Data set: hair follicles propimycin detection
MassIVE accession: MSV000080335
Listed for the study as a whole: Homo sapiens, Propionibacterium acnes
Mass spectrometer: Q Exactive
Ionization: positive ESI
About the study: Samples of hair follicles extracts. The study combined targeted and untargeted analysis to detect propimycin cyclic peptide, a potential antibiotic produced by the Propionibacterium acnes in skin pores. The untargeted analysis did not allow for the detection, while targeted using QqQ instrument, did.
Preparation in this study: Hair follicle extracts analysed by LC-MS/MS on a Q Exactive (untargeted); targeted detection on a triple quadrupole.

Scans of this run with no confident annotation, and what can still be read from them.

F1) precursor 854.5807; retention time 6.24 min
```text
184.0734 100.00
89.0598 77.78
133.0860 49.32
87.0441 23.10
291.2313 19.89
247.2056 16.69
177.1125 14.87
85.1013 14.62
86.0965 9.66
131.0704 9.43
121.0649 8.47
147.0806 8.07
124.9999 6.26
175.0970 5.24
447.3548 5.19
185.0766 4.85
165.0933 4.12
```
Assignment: By mass alone: 89.0598 C4H9O2+, 87.0441 C4H7O2+, 86.0965 C5H12N+, 85.1013 C6H13+.

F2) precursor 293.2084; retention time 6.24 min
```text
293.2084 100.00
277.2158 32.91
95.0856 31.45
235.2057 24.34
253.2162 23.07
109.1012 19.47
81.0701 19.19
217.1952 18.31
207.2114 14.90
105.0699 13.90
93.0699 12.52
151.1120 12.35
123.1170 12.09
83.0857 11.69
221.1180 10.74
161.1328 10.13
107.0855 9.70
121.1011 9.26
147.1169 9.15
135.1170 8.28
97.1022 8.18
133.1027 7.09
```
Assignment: By mass alone: 123.1170 C9H15+, 109.1012 C8H13+, 97.1022 C7H13+, 95.0856 C7H11+, 93.0699 C7H9+, 83.0857 C6H11+, 81.0701 C6H9+.

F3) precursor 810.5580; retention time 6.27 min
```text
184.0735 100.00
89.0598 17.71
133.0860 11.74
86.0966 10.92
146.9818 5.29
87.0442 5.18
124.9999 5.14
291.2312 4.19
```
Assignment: By mass alone: 89.0598 C4H9O2+, 87.0442 C4H7O2+, 86.0966 C5H12N+.

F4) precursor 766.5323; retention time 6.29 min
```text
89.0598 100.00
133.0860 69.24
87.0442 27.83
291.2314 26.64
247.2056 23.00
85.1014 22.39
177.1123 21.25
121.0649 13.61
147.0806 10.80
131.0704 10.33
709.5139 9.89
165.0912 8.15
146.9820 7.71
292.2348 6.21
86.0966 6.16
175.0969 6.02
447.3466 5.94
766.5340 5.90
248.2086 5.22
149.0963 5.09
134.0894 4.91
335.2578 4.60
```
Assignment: [M+NH4]+ of C39H72O13; a weak lead is CCCCCCCCCc1ccc(OCCOCCOCCOCCOCCOCCOCCOCCOCCOCCOCCOCCO)cc1 or something close to it.
Possible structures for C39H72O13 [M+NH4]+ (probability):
CCCCCCCCCc1ccc(OCCOCCOCCOCCOCCOCCOCCOCCOCCOCCOCCOCCO)cc1 (0.33)
CCCCCCC(C)(C)c1ccc(OCCOCCOCCOCCOCCOCCOCCOCCOCCOCCOCCOCCO)cc1 (0.04)
other (0.63)
Peak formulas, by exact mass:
85.1014 C6H13+
87.0442 C4H7O2+
89.0598 C4H9O2+
121.0649 C8H9O+
131.0704 C6H11O3+
133.0860 C6H13O3+
147.0806 C10H11O+
149.0963 C10H13O+
165.0912 C10H13O2+
175.0969 C8H15O4+
177.1123 C8H17O4+
247.2056 C17H27O+
291.2314 C19H31O2+
335.2578 C21H35O3+
709.5139 C37H73O12+ loss of C2H3NO
766.5340 precursor

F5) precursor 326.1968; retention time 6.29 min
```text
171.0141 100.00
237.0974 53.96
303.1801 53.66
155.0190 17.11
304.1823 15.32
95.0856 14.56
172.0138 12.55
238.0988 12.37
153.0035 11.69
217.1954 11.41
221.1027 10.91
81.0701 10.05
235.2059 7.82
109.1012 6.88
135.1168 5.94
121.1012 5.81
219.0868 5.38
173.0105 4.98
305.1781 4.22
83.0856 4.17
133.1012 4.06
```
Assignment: By mass alone: 135.1168 C10H15+, 121.1012 C9H13+, 109.1012 C8H13+, 95.0856 C7H11+, 81.0701 C6H9+.

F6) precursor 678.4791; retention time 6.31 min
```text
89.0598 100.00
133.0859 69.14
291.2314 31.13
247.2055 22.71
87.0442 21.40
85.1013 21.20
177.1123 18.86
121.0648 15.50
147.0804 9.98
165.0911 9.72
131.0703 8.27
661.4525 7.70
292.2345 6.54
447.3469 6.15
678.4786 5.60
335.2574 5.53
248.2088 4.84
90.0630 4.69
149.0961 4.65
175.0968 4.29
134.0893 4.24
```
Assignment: [M+NH4]+ of C35H64O11; a weak lead is CCCCCCCCCc1ccc(OCCOCCOCCOCCOCCOCCOCCOCCOCCOCCO)cc1 or something close to it. Likely class: Phenol ethers.
Possible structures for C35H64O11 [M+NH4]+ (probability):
CCCCCCCCCc1ccc(OCCOCCOCCOCCOCCOCCOCCOCCOCCOCCO)cc1 (0.18)
CCCCCCC(C)(C)c1ccc(OCCOCCOCCOCCOCCOCCOCCOCCOCCOCCO)cc1 (0.14)
CC(C)CC(C)CC(C)c1ccc(OCCOCCOCCOCCOCCOCCOCCOCCOCCOCCO)cc1 (0.06)
other (0.62)
Peak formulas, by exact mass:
85.1013 C6H13+
87.0442 C4H7O2+
89.0598 C4H9O2+
121.0648 C8H9O+
131.0703 C6H11O3+
133.0859 C6H13O3+
147.0804 C10H11O+
149.0961 C10H13O+
165.0911 C10H13O2+
175.0968 C8H15O4+
177.1123 C8H17O4+
247.2055 C17H27O+
291.2314 C19H31O2+
335.2574 C21H35O3+
661.4525 C35H65O11+ loss of NH3
678.4786 precursor

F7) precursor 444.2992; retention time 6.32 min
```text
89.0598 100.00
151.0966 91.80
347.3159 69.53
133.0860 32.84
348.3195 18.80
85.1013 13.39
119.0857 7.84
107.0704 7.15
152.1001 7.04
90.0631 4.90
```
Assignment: [M+NH4]+ of C20H42O7S; probably 2-[2-(2-tetradecoxyethoxy)ethoxy]ethyl hydrogen sulfate, CCCCCCCCCCCCCCOCCOCCOCCOS(=O)(=O)O or a near isomer. Likely class: Organic sulfuric acids and derivatives.
Possible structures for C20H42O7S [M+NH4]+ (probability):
2-[2-(2-tetradecoxyethoxy)ethoxy]ethyl hydrogen sulfate, CCCCCCCCCCCCCCOCCOCCOCCOS(=O)(=O)O (0.72)
other (0.28)
Peak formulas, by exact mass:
85.1013 C6H13+
89.0598 C4H9O2+
107.0704 C4H11O3+
119.0857 C9H11+
133.0860 C6H13O3+
151.0966 C6H15O4+
347.3159 C20H43O4+ loss of H3NO3S

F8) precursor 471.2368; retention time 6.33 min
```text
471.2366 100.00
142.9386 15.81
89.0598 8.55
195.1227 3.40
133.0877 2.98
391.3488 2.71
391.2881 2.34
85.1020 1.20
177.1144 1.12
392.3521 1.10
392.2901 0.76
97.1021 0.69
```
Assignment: By mass alone: 89.0598 C4H9O2+, 85.1020 C6H13+.

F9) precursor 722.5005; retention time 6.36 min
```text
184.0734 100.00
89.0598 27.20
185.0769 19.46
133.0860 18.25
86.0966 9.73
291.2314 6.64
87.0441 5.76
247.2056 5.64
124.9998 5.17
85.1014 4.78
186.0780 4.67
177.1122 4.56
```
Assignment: By mass alone: 89.0598 C4H9O2+, 87.0441 C4H7O2+, 86.0966 C5H12N+.

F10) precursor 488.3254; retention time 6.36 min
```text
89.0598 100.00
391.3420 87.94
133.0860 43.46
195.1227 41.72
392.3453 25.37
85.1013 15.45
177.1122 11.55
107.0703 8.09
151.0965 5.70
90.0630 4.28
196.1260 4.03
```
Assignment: [M+NH4]+ of C22H46O8S; probably CCCCCCCCCCCCCCOCCOCCOCCOCCOS(=O)(=O)O or a near isomer. Likely class: Organic sulfuric acids and derivatives.
Possible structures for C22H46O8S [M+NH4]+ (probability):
CCCCCCCCCCCCCCOCCOCCOCCOCCOS(=O)(=O)O (0.74)
other (0.26)
Peak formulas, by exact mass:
85.1013 C6H13+
89.0598 C4H9O2+
107.0703 C4H11O3+
133.0860 C6H13O3+
151.0965 C6H15O4+
177.1122 C8H17O4+
195.1227 C8H19O5+
391.3420 C22H47O5+ loss of H3NO3S

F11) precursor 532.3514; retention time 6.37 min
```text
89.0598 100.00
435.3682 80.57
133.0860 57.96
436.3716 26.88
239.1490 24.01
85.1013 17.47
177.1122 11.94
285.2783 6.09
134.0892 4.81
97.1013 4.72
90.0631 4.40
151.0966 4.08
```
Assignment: [M+NH4]+ of C24H50O9S; a weak lead is CCCCCCCCCCCCCCOCCOCCOCCOCCOCCOS(=O)(=O)O or something close to it. Likely class: Organic sulfuric acids and derivatives.
Possible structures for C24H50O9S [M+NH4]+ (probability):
CCCCCCCCCCCCCCOCCOCCOCCOCCOCCOS(=O)(=O)O (0.59)
other (0.41)
Peak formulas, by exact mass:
85.1013 C6H13+
89.0598 C4H9O2+
97.1013 C7H13+
133.0860 C6H13O3+
151.0966 C6H15O4+
177.1122 C8H17O4+
239.1490 C10H23O6+
285.2783 C18H37O2+
435.3682 C24H51O6+ loss of H3NO3S

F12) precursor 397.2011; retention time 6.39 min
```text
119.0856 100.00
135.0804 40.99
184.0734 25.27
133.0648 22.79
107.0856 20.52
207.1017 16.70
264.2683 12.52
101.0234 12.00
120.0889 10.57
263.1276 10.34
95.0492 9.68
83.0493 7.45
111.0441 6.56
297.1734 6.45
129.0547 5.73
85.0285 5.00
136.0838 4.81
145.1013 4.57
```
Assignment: Likely formula C24H28O5 ([M+H]+, ion C24H29O5+).
Peak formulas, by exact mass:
83.0493 C5H7O+
85.0285 C4H5O2+
95.0492 C6H7O+
101.0234 C4H5O3+
107.0856 C8H11+
111.0441 C6H7O2+
119.0856 C9H11+
129.0547 C6H9O3+
133.0648 C9H9O+
135.0804 C9H11O+
145.1013 C11H13+
184.0734 C9H12O4+•
207.1017 C12H15O3+
263.1276 C15H19O4+

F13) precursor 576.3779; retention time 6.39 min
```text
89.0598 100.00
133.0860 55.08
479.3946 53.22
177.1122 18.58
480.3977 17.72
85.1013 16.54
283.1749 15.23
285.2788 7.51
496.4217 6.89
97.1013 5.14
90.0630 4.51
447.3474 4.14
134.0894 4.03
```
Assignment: [M+NH4]+ of C26H54O10S; a weak lead is CCCCCCCCCCCCCCOCCOCCOCCOCCOCCOCCOS(=O)(=O)O or something close to it. Likely class: Organic sulfuric acids and derivatives.
Possible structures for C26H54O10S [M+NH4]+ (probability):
CCCCCCCCCCCCCCOCCOCCOCCOCCOCCOCCOS(=O)(=O)O (0.54)
other (0.46)
Peak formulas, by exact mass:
85.1013 C6H13+
89.0598 C4H9O2+
97.1013 C7H13+
133.0860 C6H13O3+
177.1122 C8H17O4+
283.1749 C12H27O7+
285.2788 C18H37O2+
479.3946 C26H55O7+ loss of H3NO3S

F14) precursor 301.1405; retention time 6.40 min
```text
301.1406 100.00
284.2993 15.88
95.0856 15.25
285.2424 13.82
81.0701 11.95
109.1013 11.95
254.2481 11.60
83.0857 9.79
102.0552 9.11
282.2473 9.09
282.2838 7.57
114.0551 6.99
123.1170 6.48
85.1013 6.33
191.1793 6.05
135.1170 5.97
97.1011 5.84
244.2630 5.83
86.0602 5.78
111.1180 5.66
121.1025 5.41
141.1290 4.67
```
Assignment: Ion formula probably C16H22NaO4+. This scan alone may not settle the call.

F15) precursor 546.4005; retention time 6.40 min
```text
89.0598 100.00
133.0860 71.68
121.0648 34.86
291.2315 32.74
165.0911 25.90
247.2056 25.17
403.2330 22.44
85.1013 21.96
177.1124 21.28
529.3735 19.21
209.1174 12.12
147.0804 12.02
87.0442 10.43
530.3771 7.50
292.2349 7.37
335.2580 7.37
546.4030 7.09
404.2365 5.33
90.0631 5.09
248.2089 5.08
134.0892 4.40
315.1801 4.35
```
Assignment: [M+NH4]+ of C29H52O8; a weak lead is CCCCCCCCCc1ccc(OCCOCCOCCOCCOCCOCCOCCO)cc1 or something close to it.
Possible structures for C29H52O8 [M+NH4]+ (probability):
CCCCCCCCCc1ccc(OCCOCCOCCOCCOCCOCCOCCO)cc1 (0.22)
CCCCCCC(C)(C)c1ccc(OCCOCCOCCOCCOCCOCCOCCO)cc1 (0.18)
other (0.60)
Peak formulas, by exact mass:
85.1013 C6H13+
87.0442 C4H7O2+
121.0648 C8H9O+
147.0804 C10H11O+
165.0911 C10H13O2+
209.1174 C12H17O3+
247.2056 C17H27O+
291.2315 C19H31O2+
315.1801 C16H27O6+
403.2330 C20H35O8+
529.3735 C29H53O8+ loss of NH3
546.4030 precursor

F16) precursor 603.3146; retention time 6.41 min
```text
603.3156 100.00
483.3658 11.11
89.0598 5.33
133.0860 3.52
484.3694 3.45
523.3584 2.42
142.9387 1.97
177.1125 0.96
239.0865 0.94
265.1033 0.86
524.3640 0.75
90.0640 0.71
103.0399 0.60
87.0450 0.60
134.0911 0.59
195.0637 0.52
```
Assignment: Precursor loses SO3 to 523.3584. By mass alone: 103.0399 C4H7O3+, 89.0598 C4H9O2+, 87.0450 C4H7O2+.

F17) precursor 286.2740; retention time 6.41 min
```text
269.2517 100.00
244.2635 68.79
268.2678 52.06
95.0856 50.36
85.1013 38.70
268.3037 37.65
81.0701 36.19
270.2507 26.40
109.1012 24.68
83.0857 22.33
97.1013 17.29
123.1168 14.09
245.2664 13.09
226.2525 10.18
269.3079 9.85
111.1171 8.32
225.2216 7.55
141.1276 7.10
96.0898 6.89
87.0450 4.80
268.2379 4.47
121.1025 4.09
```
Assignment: Precursor loses C2H2O to 244.2635, C2H4O2 to 226.2525. By mass alone: 111.1171 C8H15+, 97.1013 C7H13+, 85.1013 C6H13+, 83.0857 C6H11+, 81.0701 C6H9+.

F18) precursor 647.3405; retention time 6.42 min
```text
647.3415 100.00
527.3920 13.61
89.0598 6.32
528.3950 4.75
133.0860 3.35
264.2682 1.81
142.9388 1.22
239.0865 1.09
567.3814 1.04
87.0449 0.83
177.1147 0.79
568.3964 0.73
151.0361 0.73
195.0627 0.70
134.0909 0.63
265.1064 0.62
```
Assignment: By mass alone: 89.0598 C4H9O2+, 87.0449 C4H7O2+.

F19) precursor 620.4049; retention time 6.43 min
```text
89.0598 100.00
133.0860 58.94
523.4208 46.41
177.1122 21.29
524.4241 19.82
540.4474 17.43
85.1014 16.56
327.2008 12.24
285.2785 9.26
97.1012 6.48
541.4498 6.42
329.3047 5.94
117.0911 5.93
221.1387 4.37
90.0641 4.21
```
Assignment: [M+NH4]+ of C28H58O11S; probably CCCCCCCCCCCCCCOCCOCCOCCOCCOCCOCCOCCOS(=O)(=O)O or a near isomer. Likely class: Organic sulfuric acids and derivatives.
Possible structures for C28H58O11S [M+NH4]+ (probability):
CCCCCCCCCCCCCCOCCOCCOCCOCCOCCOCCOCCOS(=O)(=O)O (0.71)
other (0.29)
Peak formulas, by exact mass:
85.1014 C6H13+
89.0598 C4H9O2+
97.1012 C7H13+
117.0911 C6H13O2+
133.0860 C6H13O3+
177.1122 C8H17O4+
221.1387 C10H21O5+
285.2785 C18H37O2+
329.3047 C20H41O3+
523.4208 C28H59O8+ loss of H3NO3S

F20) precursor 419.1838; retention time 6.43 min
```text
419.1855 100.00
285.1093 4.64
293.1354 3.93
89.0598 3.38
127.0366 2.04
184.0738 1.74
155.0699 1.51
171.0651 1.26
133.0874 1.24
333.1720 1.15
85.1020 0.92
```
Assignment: By mass alone: 89.0598 C4H9O2+, 85.1020 C6H13+.

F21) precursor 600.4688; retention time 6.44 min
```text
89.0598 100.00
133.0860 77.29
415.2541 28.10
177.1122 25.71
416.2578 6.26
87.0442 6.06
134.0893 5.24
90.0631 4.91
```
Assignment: [M+NH4]+ of C30H62O10; probably Polidocanol, CCCCCCCCCCCCOCCOCCOCCOCCOCCOCCOCCOCCOCCO or a near isomer. Likely class: Organooxygen compounds.
Possible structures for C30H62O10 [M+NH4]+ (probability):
Polidocanol, CCCCCCCCCCCCOCCOCCOCCOCCOCCOCCOCCOCCOCCO (0.72)
other (0.28)
Peak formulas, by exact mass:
87.0442 C4H7O2+
89.0598 C4H9O2+
133.0860 C6H13O3+
177.1122 C8H17O4+
415.2541 C18H39O10+

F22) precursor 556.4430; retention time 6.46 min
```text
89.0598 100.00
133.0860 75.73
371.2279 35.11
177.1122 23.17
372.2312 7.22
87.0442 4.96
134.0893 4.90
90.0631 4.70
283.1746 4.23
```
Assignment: [M+NH4]+ of C28H58O9; probably Octaethylene glycol monododecyl ether, CCCCCCCCCCCCOCCOCCOCCOCCOCCOCCOCCOCCO or a near isomer. Likely class: Organooxygen compounds.
Possible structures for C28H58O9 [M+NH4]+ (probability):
Octaethylene glycol monododecyl ether, CCCCCCCCCCCCOCCOCCOCCOCCOCCOCCOCCOCCO (0.74)
other (0.26)
Peak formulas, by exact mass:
87.0442 C4H7O2+
89.0598 C4H9O2+
133.0860 C6H13O3+
177.1122 C8H17O4+
283.1746 C12H27O7+
371.2279 C16H35O9+
